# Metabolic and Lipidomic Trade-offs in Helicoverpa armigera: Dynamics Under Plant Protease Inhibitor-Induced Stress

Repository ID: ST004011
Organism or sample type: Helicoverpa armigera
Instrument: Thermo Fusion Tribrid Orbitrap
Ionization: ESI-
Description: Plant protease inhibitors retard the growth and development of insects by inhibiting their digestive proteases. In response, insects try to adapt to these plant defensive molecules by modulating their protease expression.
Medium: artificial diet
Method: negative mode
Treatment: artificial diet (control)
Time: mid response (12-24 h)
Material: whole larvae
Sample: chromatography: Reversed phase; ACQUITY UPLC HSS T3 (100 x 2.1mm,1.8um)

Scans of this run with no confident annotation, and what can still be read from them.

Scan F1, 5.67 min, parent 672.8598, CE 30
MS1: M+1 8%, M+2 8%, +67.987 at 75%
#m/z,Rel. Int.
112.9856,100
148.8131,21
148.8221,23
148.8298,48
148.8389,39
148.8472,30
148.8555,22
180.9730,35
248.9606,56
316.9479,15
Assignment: Reads as inorganic or metal-containing ion. Confidence 0.80.

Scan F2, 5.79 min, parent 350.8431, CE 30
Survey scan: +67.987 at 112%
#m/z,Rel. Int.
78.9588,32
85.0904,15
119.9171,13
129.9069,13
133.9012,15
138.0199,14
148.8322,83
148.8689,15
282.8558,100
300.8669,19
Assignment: Reads as inorganic or metal-containing ion. Confidence 0.65.

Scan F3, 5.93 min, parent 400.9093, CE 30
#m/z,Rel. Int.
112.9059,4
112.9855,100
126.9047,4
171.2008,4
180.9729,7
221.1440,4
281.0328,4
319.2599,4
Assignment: Reads as inorganic or metal-containing ion. Confidence 0.65. The spectrum may be mixed.
